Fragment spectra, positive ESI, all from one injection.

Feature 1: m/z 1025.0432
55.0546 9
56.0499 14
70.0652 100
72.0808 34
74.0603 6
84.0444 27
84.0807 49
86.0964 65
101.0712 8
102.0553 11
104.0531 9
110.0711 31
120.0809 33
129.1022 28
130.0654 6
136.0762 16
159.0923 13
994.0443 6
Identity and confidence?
Small ions: 136.0762 C8H10NO+, 130.0654 C9H8N+, 129.1022 C6H13N2O+, 120.0809 C8H10N+, 110.0711 C5H8N3+, 102.0553 C4H8NO2+, 101.0712 C4H9N2O+, 86.0964 C5H12N+, 84.0807 C5H10N+, 84.0444 C4H6NO+, 74.0603 C3H8NO+, 72.0808 C4H10N+, 70.0652 C4H8N+, 56.0499 C3H6N+, 55.0546 C4H7+. Possible markers: 136.0762 (tyrosine immonium), 120.0809 (phenylalanine immonium), 110.0711 (histidine immonium). It comes off at 5.0 min.

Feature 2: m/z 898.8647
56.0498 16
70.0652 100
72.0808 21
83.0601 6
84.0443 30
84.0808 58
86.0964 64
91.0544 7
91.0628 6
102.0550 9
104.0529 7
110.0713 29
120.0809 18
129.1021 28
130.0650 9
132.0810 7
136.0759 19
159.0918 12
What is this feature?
Small ions: 159.0918 C10H11N2+, 136.0759 C8H10NO+, 132.0810 C9H10N+, 130.0650 C9H8N+, 129.1021 C6H13N2O+, 120.0809 C8H10N+, 110.0713 C5H8N3+, 102.0550 C4H8NO2+, 91.0544 C7H7+, 86.0964 C5H12N+, 84.0808 C5H10N+, 84.0443 C4H6NO+, 83.0601 C4H7N2+, 72.0808 C4H10N+, 70.0652 C4H8N+, 56.0498 C3H6N+. Possible markers: 136.0759 (tyrosine immonium), 120.0809 (phenylalanine immonium), 110.0713 (histidine immonium). It comes off at 5.0 min.

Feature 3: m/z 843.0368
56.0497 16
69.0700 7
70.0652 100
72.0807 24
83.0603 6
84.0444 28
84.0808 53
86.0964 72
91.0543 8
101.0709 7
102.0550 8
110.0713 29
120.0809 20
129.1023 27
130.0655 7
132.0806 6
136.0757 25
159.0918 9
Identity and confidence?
Small ions: 159.0918 C10H11N2+, 136.0757 C8H10NO+, 132.0806 C9H10N+, 130.0655 C9H8N+, 129.1023 C6H13N2O+, 120.0809 C8H10N+, 110.0713 C5H8N3+, 102.0550 C4H8NO2+, 101.0709 C4H9N2O+, 91.0543 C7H7+, 86.0964 C5H12N+, 84.0808 C5H10N+, 84.0444 C4H6NO+, 83.0603 C4H7N2+, 72.0807 C4H10N+, 70.0652 C4H8N+, 69.0700 C5H9+, 56.0497 C3H6N+. Possible markers: 136.0757 (tyrosine immonium), 120.0809 (phenylalanine immonium), 110.0713 (histidine immonium). It comes off at 5.0 min.

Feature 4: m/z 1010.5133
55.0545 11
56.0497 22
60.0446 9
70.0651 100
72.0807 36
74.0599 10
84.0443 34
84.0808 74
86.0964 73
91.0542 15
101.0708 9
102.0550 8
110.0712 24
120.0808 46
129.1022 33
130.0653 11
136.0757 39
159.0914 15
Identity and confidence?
Small ions: 159.0914 C10H11N2+, 136.0757 C8H10NO+, 130.0653 C9H8N+, 129.1022 C6H13N2O+, 120.0808 C8H10N+, 110.0712 C5H8N3+, 102.0550 C4H8NO2+, 101.0708 C4H9N2O+, 91.0542 C7H7+, 86.0964 C5H12N+, 84.0808 C5H10N+, 84.0443 C4H6NO+, 74.0599 C3H8NO+, 72.0807 C4H10N+, 70.0651 C4H8N+, 60.0446 C2H6NO+, 56.0497 C3H6N+, 55.0545 C4H7+. Possible markers: 159.0914 (tryptophan immonium), 136.0757 (tyrosine immonium), 120.0808 (phenylalanine immonium). It comes off at 5.0 min.

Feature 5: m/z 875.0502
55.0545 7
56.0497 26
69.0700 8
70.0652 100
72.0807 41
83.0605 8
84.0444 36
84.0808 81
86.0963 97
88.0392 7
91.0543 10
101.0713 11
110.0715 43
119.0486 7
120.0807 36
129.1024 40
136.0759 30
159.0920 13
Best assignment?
Small ions: 159.0920 C10H11N2+, 136.0759 C8H10NO+, 129.1024 C6H13N2O+, 120.0807 C8H10N+, 110.0715 C5H8N3+, 101.0713 C4H9N2O+, 91.0543 C7H7+, 88.0392 C3H6NO2+, 86.0963 C5H12N+, 84.0808 C5H10N+, 84.0444 C4H6NO+, 83.0605 C4H7N2+, 72.0807 C4H10N+, 70.0652 C4H8N+, 69.0700 C5H9+, 56.0497 C3H6N+, 55.0545 C4H7+. Possible markers: 136.0759 (tyrosine immonium), 120.0807 (phenylalanine immonium), 110.0715 (histidine immonium). It comes off at 5.0 min.

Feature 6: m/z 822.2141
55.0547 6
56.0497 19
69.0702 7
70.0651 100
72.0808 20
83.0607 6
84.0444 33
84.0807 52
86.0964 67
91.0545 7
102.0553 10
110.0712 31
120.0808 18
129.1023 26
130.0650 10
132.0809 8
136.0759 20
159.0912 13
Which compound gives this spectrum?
Small ions: 159.0912 C10H11N2+, 136.0759 C8H10NO+, 132.0809 C9H10N+, 130.0650 C9H8N+, 129.1023 C6H13N2O+, 120.0808 C8H10N+, 110.0712 C5H8N3+, 102.0553 C4H8NO2+, 91.0545 C7H7+, 86.0964 C5H12N+, 84.0807 C5H10N+, 84.0444 C4H6NO+, 83.0607 C4H7N2+, 72.0808 C4H10N+, 70.0651 C4H8N+, 69.0702 C5H9+, 56.0497 C3H6N+, 55.0547 C4H7+. Possible markers: 136.0759 (tyrosine immonium), 120.0808 (phenylalanine immonium), 110.0712 (histidine immonium). It comes off at 5.0 min.

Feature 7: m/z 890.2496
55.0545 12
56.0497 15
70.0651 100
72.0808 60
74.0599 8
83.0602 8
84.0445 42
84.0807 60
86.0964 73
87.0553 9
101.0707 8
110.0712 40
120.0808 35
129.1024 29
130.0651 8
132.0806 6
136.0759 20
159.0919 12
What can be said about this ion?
Small ions: 159.0919 C10H11N2+, 136.0759 C8H10NO+, 132.0806 C9H10N+, 130.0651 C9H8N+, 129.1024 C6H13N2O+, 120.0808 C8H10N+, 110.0712 C5H8N3+, 101.0707 C4H9N2O+, 87.0553 C3H7N2O+, 86.0964 C5H12N+, 84.0807 C5H10N+, 84.0445 C4H6NO+, 83.0602 C4H7N2+, 74.0599 C3H8NO+, 72.0808 C4H10N+, 70.0651 C4H8N+, 56.0497 C3H6N+, 55.0545 C4H7+. Possible markers: 136.0759 (tyrosine immonium), 120.0808 (phenylalanine immonium), 110.0712 (histidine immonium). It comes off at 5.0 min.

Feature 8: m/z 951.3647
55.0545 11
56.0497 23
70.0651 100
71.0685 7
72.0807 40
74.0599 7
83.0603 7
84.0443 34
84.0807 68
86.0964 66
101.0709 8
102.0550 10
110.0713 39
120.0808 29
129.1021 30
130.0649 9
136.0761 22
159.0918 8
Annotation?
Small ions: 159.0918 C10H11N2+, 136.0761 C8H10NO+, 130.0649 C9H8N+, 129.1021 C6H13N2O+, 120.0808 C8H10N+, 110.0713 C5H8N3+, 102.0550 C4H8NO2+, 101.0709 C4H9N2O+, 86.0964 C5H12N+, 84.0807 C5H10N+, 84.0443 C4H6NO+, 83.0603 C4H7N2+, 74.0599 C3H8NO+, 72.0807 C4H10N+, 70.0651 C4H8N+, 56.0497 C3H6N+, 55.0545 C4H7+. Possible markers: 136.0761 (tyrosine immonium), 120.0808 (phenylalanine immonium), 110.0713 (histidine immonium). It comes off at 5.0 min.

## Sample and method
Species: Mus musculus
Acquired on: Q Exactive
Extract: 70% methanol
Material: ileum
Title: BAAT knockout mouse metabolome
Tags: Mouse, bile acid, BAAT
